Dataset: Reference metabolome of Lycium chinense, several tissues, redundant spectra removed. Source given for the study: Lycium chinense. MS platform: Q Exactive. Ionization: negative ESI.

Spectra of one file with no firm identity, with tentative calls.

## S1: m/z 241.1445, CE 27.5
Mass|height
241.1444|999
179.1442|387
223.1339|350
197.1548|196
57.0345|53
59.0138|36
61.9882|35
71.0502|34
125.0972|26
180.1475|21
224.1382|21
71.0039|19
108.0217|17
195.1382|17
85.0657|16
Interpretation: Tentatively the lipid FA 13:2;O2 (C13H22O4, [M-H]-). (p = 0.57).
Peak formulas, by exact mass: 241.1444 precursor; 223.1339 C13H19O3- (H2O lost); 197.1548 C12H21O2- (CO2 lost); 179.1442 C12H19O- (CH2O3 lost); 125.0972 C8H13O-; 85.0657 C5H9O-; 71.0502 C4H7O-; 59.0138 C2H3O2-; 57.0345 C3H5O-

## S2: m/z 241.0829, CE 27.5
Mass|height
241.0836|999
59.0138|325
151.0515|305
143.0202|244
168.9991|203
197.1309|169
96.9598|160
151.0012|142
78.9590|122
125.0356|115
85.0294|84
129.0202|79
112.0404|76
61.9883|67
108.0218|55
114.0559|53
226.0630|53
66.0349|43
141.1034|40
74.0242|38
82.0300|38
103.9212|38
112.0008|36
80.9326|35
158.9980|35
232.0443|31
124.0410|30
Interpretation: Best ion formula, uncertain: C10H13N2O5-. (p = 0.86).
Peak formulas, by exact mass: 241.0836 precursor; 151.0515 C7H7N2O2- (C3H6O3 lost); 141.1034 C7H13N2O- (C3O4 lost); 129.0202 C5H5O4-; 125.0356 C5H5N2O2-; 124.0410 C6H6NO2-; 114.0559 C5H8NO2-; 112.0404 C5H6NO2-; 108.0218 C6H4O2-•; 85.0294 C4H5O2-; 82.0300 C4H4NO-; 74.0242 C2H4NO2-; 66.0349 C4H4N-; 59.0138 C2H3O2-

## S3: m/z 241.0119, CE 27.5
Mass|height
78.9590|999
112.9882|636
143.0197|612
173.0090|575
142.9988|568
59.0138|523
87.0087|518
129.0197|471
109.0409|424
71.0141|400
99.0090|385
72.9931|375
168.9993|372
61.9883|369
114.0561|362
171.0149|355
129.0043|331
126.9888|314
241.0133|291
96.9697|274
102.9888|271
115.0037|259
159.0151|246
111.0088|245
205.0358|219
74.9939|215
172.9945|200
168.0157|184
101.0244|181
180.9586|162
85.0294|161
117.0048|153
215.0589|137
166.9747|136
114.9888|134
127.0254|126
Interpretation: Precursor loses C6H10O5 to 78.9590. Candidate ion formulas, none certain: C6H10O8P- (score 0.78, explains 76%). If C6H10O8P-: peaks explained: 166.9747 C3H4O6P-, 142.9988 C5H3O5-, 129.0197 C5H5O4-, 115.0037 C4H3O4-, 112.9882 C4HO4-, 111.0088 C5H3O3-, 101.0244 C4H5O3-, 99.0090 C4H3O3-, 96.9697 H2O4P-, 87.0087 C3H3O3-, 85.0294 C4H5O2-, 78.9590 O3P-, 72.9931 C2HO3-, 71.0141 C3H3O2-, 59.0138 C2H3O2-. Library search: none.

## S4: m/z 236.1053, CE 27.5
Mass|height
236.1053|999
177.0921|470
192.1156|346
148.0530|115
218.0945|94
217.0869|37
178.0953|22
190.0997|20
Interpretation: Precursor loses H2O to 218.0945, CO2 to 192.1156. No confident formula. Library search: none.

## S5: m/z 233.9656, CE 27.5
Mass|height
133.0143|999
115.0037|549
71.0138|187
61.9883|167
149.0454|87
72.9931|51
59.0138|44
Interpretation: No confident formula. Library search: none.

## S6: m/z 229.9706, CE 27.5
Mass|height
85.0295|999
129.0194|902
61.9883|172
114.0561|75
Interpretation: No confident formula. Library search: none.

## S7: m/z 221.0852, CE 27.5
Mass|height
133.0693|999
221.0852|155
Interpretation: Candidate ion formulas, none certain: C9H17O4S- (score 0.87, explains 84%). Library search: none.

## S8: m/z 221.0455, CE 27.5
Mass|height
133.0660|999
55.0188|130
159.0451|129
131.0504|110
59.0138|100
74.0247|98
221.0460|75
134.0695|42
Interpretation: [M-H]- of C11H10O5, probably 2-Succinylbenzoate, O=C(O)CCC(=O)c1ccccc1C(=O)O. Likely class: Organooxygen compounds. (p = 0.73).
Peak formulas, by exact mass: 221.0460 precursor; 159.0451 C10H7O2- (CH2O3 lost); 133.0660 C9H9O- (C2O4 lost); 131.0504 C9H7O- (C2H2O4 lost); 59.0138 C2H3O2- acetate or sugar cross-ring ion; 55.0188 C3H3O-
Structure candidates for C11H10O5 [M-H]-, most likely first: 2-Succinylbenzoate, O=C(O)CCC(=O)c1ccccc1C(=O)O, p=73%; not listed, p=27%

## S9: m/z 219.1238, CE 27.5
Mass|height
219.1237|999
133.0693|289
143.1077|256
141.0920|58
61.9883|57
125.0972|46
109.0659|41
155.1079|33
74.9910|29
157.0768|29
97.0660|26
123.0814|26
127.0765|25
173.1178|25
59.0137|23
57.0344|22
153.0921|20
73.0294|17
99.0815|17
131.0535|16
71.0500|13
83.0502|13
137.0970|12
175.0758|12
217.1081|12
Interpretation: The ion is C10H19O5-. (p = 0.96).
Peak formulas, by exact mass: 219.1237 precursor; 155.1079 C9H15O2- (CH2O2 + H2O lost); 153.0921 C9H13O2- (CH6O3 lost); 143.1077 C8H15O2- (C2H4O3 lost); 141.0920 C8H13O2- (C2H6O3 lost); 137.0970 C9H13O- (CH6O4 lost); 127.0765 C7H11O2- (C3H8O3 lost); 125.0972 C8H13O- (C2H6O4 lost); 123.0814 C8H11O- (C2H8O4 lost); 109.0659 C7H9O-; 99.0815 C6H11O-; 97.0660 C6H9O-; 83.0502 C5H7O-; 73.0294 C3H5O2-; 71.0500 C4H7O-; 59.0137 C2H3O2-; 57.0344 C3H5O-

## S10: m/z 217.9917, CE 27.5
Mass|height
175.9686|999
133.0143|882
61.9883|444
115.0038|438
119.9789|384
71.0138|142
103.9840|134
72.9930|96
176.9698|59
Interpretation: No confident formula. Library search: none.

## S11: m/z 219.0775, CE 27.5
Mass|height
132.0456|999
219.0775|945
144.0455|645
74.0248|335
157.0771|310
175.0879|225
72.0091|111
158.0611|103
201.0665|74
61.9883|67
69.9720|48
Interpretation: [M-H]- of C11H12N2O3; best candidate, uncertain: Oxindolylalanine, NC(CC1C(=O)Nc2ccccc21)C(=O)O. Likely class: Indoles and derivatives. (p = 0.58).
Peak formulas, by exact mass: 219.0775 precursor; 175.0879 C10H11N2O- (CO2 lost); 158.0611 C10H8NO- (CH3NO2 lost); 157.0771 C10H9N2- (CH2O3 lost); 144.0455 C9H6NO- (C2H5NO2 lost); 132.0456 C8H6NO- (C3H5NO2 lost); 74.0248 C2H4NO2-; 72.0091 C2H2NO2-
Structure candidates for C11H12N2O3 [M-H]-, most likely first: Oxindolylalanine, NC(CC1C(=O)Nc2ccccc21)C(=O)O, p=58%; 2-amino-3-(3-hydroxyindol-3-yl)propanoic acid, NC(CC1(O)C=Nc2ccccc21)C(=O)O, p=4%; O=C(O)C1CC2c3ccccc3NOC2N1, p=3%; not listed, p=35%

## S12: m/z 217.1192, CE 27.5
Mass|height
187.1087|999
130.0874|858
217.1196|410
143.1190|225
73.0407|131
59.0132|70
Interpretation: [M-H]- of C9H18N2O4; probably Serylleucine, CC(C)CC(NC(=O)C(N)CO)C(=O)O or a near isomer. Likely class: Carboxylic acids and derivatives. (p = 0.71).
Peak formulas, by exact mass: 217.1196 precursor; 187.1087 C8H15N2O3- (CH2O lost); 143.1190 C7H15N2O- (C2H2O3 lost); 130.0874 C6H12NO2- (C3H5NO2 lost); 73.0407 C2H5N2O-; 59.0132 C2H3O2-
Structure candidates for C9H18N2O4 [M-H]-, most likely first: Serylleucine, CC(C)CC(NC(=O)C(N)CO)C(=O)O, p=39%; Ser-Ile, CCC(C)C(NC(=O)C(N)CO)C(=O)O, p=12%; not listed, p=49%

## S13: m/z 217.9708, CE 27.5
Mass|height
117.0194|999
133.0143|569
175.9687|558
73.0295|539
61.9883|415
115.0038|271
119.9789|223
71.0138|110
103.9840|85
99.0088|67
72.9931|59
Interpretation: No confident formula. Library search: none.

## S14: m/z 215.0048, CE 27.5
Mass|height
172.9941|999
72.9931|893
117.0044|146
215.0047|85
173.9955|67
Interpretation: Precursor loses C2H2O to 172.9941. No confident formula. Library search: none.

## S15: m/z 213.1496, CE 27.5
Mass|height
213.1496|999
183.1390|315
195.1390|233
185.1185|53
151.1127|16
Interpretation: C12H21O3-; most likely C12H22O3 as [M-H]-. No structure assigned. (p = 0.98).
Peak formulas, by exact mass: 213.1496 precursor; 195.1390 C12H19O2- (H2O lost); 185.1185 C10H17O3- (C2H4 lost); 183.1390 C11H19O2- (CH2O lost); 151.1127 C10H15O- (C2H6O2 lost)

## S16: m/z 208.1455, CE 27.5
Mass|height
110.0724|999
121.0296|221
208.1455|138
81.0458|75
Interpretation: Tentatively N-[2-(1H-imidazol-5-yl)ethyl]hexanamide, CCCCCC(=O)NCCc1cnc[nH]1 or a related isomer (C11H19N3O, [M-H]-). Likely class: Fatty Acyls. (p = 0.64).
Peak formulas, by exact mass: 208.1455 precursor; 110.0724 C5H8N3- (C6H10O lost); 81.0458 C4H5N2-
Structure candidates for C11H19N3O [M-H]-, most likely first: N-[2-(1H-imidazol-5-yl)ethyl]hexanamide, CCCCCC(=O)NCCc1cnc[nH]1, p=34%; histamine-C6:0, CCCCCC(=O)NCCc1ncc[nH]1, p=18%; N-[2-(1H-imidazol-5-yl)ethyl]-2,3-dimethylbutanamide, CC(C)C(C)C(=O)NCCc1cnc[nH]1, p=8%; N-[2-(1H-imidazol-5-yl)ethyl]-3-methylpentanamide, CCC(C)CC(=O)NCCc1cnc[nH]1 (in silico), p=3%; not listed, p=37%
